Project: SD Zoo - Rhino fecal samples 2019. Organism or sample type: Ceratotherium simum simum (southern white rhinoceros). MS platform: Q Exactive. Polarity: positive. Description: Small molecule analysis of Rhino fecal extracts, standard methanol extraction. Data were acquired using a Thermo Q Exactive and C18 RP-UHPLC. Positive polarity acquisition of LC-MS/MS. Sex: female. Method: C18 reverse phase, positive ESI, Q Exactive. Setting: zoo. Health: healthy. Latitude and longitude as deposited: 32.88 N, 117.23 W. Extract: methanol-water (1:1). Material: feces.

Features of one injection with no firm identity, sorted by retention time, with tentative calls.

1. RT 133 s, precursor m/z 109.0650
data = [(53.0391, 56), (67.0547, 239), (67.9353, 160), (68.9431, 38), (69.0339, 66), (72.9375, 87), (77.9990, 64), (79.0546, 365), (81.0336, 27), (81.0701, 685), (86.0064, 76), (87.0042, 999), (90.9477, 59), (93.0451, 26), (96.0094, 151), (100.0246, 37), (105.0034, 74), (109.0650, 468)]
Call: The ion is C7H9O+. This scan alone may not settle the call.

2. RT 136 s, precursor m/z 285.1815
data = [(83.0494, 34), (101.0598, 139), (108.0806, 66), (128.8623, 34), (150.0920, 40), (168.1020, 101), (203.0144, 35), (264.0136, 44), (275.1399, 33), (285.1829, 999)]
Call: Best ion formula, uncertain: C14H25N2O4+. The call may need more than this one scan.
Peak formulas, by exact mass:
  m/z 285.1829 C14H25N2O4+ precursor
  m/z 168.1020 C9H14NO2+
  m/z 150.0920 C9H12NO+
  m/z 108.0806 C7H10N+
  m/z 101.0598 C5H9O2+
  m/z 83.0494 C5H7O+

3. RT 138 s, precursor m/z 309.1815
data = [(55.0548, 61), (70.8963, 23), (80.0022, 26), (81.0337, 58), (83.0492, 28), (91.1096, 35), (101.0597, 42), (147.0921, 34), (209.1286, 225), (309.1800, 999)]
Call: Best ion formula, uncertain: C16H25N2O4+.
Peak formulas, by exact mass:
  m/z 309.1800 C16H25N2O4+ precursor
  m/z 209.1286 C11H17N2O2+
  m/z 147.0921 C9H11N2+
  m/z 101.0597 C5H9O2+
  m/z 83.0492 C5H7O+
  m/z 81.0337 C5H5O+
  m/z 55.0548 C4H7+

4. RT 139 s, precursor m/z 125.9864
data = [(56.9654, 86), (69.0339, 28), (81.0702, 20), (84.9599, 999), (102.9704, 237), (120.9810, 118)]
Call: Probably not a sample metabolite as such: calcium adduct ion, CaC3H4NO2+.

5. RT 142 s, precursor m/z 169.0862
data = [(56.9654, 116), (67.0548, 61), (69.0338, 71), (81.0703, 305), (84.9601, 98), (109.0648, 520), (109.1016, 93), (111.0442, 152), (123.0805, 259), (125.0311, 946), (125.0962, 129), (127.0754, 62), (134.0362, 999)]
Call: Ion C9H13O3+, likely [M+H]+ of C9H12O3; structure open.

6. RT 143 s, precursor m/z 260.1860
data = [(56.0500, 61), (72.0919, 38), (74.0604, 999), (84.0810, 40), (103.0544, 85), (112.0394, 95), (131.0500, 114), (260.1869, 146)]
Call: Best ion formula, uncertain: C13H26NO4+.
Peak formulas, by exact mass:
  m/z 260.1869 C13H26NO4+ precursor
  m/z 131.0500 C9H7O+
  m/z 112.0394 C5H6NO2+
  m/z 103.0544 C8H7+
  m/z 74.0604 C3H8NO+
  m/z 56.0500 C3H6N+

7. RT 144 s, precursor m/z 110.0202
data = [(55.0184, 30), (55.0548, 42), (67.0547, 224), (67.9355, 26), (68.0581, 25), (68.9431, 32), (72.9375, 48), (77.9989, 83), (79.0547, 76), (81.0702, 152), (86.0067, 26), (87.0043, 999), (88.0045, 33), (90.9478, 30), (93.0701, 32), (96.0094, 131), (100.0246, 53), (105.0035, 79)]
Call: Probably not a sample metabolite as such: magnesium adduct ion, MgC2H4N3O+. This scan alone may not settle the call.

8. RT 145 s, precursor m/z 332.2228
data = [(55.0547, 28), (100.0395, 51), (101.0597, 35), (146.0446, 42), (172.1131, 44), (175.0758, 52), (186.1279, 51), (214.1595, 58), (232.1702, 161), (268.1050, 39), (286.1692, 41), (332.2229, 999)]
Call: Best ion formula, uncertain: C20H30NO3+. This scan alone may not settle the call.
Peak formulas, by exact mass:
  m/z 332.2229 C20H30NO3+ precursor
  m/z 232.1702 C15H22NO+
  m/z 214.1595 C15H20N+
  m/z 186.1279 C13H16N+
  m/z 175.0758 C11H11O2+
  m/z 172.1131 C12H14N+
  m/z 101.0597 C5H9O2+
  m/z 100.0395 C4H6NO2+
  m/z 55.0547 C4H7+

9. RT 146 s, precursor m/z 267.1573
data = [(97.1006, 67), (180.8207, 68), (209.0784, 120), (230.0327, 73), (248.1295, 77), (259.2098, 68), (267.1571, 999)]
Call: Best ion formula, uncertain: C13H24NaO4+. This scan alone may not settle the call.

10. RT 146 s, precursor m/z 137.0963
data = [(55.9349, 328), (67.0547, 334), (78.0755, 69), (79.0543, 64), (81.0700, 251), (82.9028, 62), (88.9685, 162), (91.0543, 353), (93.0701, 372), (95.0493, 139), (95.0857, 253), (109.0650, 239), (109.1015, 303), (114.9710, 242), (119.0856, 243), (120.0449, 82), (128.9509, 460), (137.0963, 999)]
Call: The ion is C9H13O+.
Peak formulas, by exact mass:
  m/z 137.0963 C9H13O+ precursor
  m/z 119.0856 C9H11+ (loss of H2O)
  m/z 109.1015 C8H13+ (loss of CO)
  m/z 109.0650 C7H9O+ (loss of C2H4)
  m/z 95.0857 C7H11+ (loss of C2H2O)
  m/z 95.0493 C6H7O+ (loss of C3H6)
  m/z 93.0701 C7H9+ (loss of C2H4O)
  m/z 91.0543 C7H7+ (loss of C2H6O)
  m/z 81.0700 C6H9+ (loss of C3H4O)
  m/z 79.0543 C6H7+ (loss of C3H6O)
  m/z 67.0547 C5H7+ (loss of C4H6O)

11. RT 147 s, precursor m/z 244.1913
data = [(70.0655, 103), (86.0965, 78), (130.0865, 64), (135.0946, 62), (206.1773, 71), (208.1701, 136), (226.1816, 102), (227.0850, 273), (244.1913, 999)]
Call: The ion is C13H26NO3+. This scan alone may not settle the call.

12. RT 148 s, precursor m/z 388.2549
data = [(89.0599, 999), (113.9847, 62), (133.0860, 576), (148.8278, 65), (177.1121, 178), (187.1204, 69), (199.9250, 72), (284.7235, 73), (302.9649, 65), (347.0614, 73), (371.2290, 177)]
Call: Likely Octaethylene glycol, OCCOCCOCCOCCOCCOCCOCCOCCO (C16H34O9, [M+NH4]+). Likely class: Organooxygen compounds.
Possible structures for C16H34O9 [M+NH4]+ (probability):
  Octaethylene glycol, OCCOCCOCCOCCOCCOCCOCCOCCO (88%)
  other (12%)
Peak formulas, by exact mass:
  m/z 371.2290 C16H35O9+ (loss of NH3)
  m/z 177.1121 C8H17O4+
  m/z 133.0860 C6H13O3+
  m/z 89.0599 C4H9O2+

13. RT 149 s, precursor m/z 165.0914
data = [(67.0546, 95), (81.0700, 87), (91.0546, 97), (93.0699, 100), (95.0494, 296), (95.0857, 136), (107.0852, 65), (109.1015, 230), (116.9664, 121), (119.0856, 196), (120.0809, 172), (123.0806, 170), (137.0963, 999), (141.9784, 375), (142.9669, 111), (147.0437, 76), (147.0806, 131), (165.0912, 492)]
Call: Precursor loses H2O to 147.0806, CO to 137.0963, C2H2O to 123.0806, CH2O2 to 119.0856. By mass alone: 137.0963 C9H13O+, 123.0806 C8H11O+, 120.0809 C8H10N+, 119.0856 C9H11+, 109.1015 C8H13+, 107.0852 C8H11+, 95.0857 C7H11+, 95.0494 C6H7O+, 93.0699 C7H9+, 91.0546 C7H7+, 81.0700 C6H9+, 67.0546 C5H7+. Often a marker: 120.0809 (phenylalanine immonium); isomers are possible.

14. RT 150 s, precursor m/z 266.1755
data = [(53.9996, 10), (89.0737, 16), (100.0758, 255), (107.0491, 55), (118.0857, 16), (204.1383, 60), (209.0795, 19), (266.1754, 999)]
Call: Ion C15H24NO3+, likely [M+H]+ of C15H23NO3; structure open.
Peak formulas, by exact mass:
  m/z 266.1754 C15H24NO3+ precursor
  m/z 204.1383 C13H18NO+ (loss of C2H6O2)
  m/z 118.0857 C5H12NO2+
  m/z 107.0491 C7H7O+
  m/z 100.0758 C5H10NO+

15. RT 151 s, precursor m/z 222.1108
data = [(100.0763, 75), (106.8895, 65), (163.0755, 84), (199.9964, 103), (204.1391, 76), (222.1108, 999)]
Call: The ion is C10H17NNaO3+. This ion alone may not settle the call.

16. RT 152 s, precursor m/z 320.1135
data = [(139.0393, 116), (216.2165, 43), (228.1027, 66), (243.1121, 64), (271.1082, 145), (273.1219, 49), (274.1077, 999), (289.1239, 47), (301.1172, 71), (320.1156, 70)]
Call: Ion C16H18NO6+, likely [M+H]+ of C16H17NO6; structure open.
Peak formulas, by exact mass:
  m/z 320.1156 C16H18NO6+ precursor
  m/z 274.1077 C15H16NO4+ (loss of CH2O2)
  m/z 228.1027 C14H14NO2+ (loss of C2H4O4)
  m/z 139.0393 C7H7O3+

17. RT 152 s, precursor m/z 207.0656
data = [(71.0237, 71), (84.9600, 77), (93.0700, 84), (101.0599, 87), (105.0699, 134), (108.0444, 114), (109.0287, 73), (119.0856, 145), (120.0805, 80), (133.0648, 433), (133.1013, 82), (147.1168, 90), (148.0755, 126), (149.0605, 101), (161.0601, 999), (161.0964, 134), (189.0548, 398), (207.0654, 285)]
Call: Ion C11H11O4+, likely [M+H]+ of C11H10O4; structure open.
Peak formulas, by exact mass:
  m/z 207.0654 C11H11O4+ precursor
  m/z 189.0548 C11H9O3+ (loss of H2O)
  m/z 161.0601 C10H9O2+ (loss of CH2O2)
  m/z 149.0605 C9H9O2+ (loss of C2H2O2)
  m/z 133.0648 C9H9O+ (loss of C2H2O3)
  m/z 119.0856 C9H11+ (loss of C2O4)
  m/z 109.0287 C6H5O2+ (loss of C5H6O2)
  m/z 105.0699 C8H9+
  m/z 93.0700 C7H9+

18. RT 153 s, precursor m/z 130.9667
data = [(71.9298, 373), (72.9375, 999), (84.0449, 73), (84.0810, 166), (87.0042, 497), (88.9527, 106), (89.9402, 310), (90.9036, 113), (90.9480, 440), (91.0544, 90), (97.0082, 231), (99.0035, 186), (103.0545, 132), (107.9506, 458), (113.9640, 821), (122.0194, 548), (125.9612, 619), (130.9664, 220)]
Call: Probably not a sample metabolite as such: iron adduct ion, FeC2H5NO2+.

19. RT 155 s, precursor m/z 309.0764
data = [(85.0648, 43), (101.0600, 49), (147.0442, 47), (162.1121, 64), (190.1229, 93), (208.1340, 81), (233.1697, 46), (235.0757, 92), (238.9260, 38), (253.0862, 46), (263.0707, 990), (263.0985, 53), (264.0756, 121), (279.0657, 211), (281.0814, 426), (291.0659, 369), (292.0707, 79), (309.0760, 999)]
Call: Ion C18H13O5+, likely [M+H]+ of C18H12O5; structure open.
Possible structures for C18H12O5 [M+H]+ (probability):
  4,9,11-trihydroxy-2-methyl-11H-benzo[b]fluorene-5,10-dione, Cc1cc(O)c2c(c1)C(O)C1=C2C(=O)c2cccc(O)c2C1=O (6%)
  Lagumycin B, Cc1cc(O)c2c(c1)COC1=C2C(=O)c2cccc(O)c2C1=O (5%)
  other (89%)
Peak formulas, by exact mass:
  m/z 309.0760 C18H13O5+ precursor
  m/z 291.0659 C18H11O4+ (loss of H2O)
  m/z 281.0814 C17H13O4+ (loss of CO)
  m/z 279.0657 C17H11O4+ (loss of CH2O)
  m/z 263.0707 C17H11O3+ (loss of CH2O2)
  m/z 253.0862 C16H13O3+ (loss of C2O2)
  m/z 235.0757 C16H11O2+ (loss of C2H2O3)
  m/z 147.0442 C9H7O2+

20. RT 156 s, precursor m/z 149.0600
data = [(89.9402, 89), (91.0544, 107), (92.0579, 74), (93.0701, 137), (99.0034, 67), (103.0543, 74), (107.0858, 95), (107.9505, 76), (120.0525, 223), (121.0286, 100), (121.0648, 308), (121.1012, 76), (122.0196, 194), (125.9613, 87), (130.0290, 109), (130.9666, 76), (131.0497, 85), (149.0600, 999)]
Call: The ion is C9H9O2+. May be an in-source fragment.

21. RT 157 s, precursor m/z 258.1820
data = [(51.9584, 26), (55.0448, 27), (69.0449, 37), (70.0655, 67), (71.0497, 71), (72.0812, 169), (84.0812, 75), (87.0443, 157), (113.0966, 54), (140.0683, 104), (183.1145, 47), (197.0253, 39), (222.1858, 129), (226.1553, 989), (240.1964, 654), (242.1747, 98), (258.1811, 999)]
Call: Best ion formula, uncertain: C12H24N3O3+. This scan alone may not settle the call.
Peak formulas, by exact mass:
  m/z 258.1811 C12H24N3O3+ precursor
  m/z 226.1553 C11H20N3O2+ (loss of CH4O)
  m/z 113.0966 C7H13O+
  m/z 87.0443 C4H7O2+
  m/z 84.0812 C5H10N+
  m/z 72.0812 C4H10N+
  m/z 71.0497 C4H7O+
  m/z 70.0655 C4H8N+

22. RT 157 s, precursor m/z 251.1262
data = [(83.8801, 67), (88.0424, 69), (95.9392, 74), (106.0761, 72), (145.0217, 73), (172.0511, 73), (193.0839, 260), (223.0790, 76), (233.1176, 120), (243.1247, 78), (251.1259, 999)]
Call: Best ion formula, uncertain: C12H20NaO4+. This scan alone may not settle the call.

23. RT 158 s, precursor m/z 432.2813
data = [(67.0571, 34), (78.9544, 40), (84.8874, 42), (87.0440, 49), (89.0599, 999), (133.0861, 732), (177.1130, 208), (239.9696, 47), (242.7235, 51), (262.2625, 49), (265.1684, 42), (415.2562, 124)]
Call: Likely Nonaethylene glycol, OCCOCCOCCOCCOCCOCCOCCOCCOCCO (C18H38O10, [M+NH4]+). Likely class: Organooxygen compounds.
Possible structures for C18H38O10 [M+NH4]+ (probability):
  Nonaethylene glycol, OCCOCCOCCOCCOCCOCCOCCOCCOCCO (87%)
  other (13%)
Peak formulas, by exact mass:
  m/z 177.1130 C8H17O4+
  m/z 133.0861 C6H13O3+
  m/z 89.0599 C4H9O2+
  m/z 87.0440 C4H7O2+

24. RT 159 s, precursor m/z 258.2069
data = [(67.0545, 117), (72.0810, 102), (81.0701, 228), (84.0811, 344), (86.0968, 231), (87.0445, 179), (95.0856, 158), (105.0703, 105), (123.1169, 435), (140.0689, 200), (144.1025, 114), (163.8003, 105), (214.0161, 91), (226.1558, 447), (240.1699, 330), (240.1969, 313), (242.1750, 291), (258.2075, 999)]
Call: [M+H]+ of C14H27NO3; a weak lead is CCCCCC(O)C=CCNC(C(=O)O)C(C)C or something close to it.
Possible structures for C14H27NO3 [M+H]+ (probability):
  CCCCCC(O)C=CCNC(C(=O)O)C(C)C (45%)
  CCCCCC=CCCCNC(C(=O)O)C(C)O (5%)
  other (50%)
Peak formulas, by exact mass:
  m/z 258.2075 C14H28NO3+ precursor
  m/z 242.1750 C13H24NO3+ (loss of CH4)
  m/z 240.1969 C14H26NO2+ (loss of H2O)
  m/z 144.1025 C7H14NO2+
  m/z 123.1169 C9H15+
  m/z 105.0703 C8H9+
  m/z 95.0856 C7H11+
  m/z 87.0445 C4H7O2+
  m/z 86.0968 C5H12N+
  m/z 84.0811 C5H10N+
  m/z 81.0701 C6H9+
  m/z 72.0810 C4H10N+
  m/z 67.0545 C5H7+

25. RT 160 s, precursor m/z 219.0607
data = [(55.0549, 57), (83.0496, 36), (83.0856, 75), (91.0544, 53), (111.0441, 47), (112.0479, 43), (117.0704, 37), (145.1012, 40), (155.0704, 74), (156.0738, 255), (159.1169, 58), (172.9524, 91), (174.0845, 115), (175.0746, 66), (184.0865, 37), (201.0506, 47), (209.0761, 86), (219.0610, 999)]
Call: Precursor loses H2O to 201.0506. By mass alone: 117.0704 C9H9+, 91.0544 C7H7+. Often a marker: 91.0544 (benzyl or tropylium); isomers are possible.
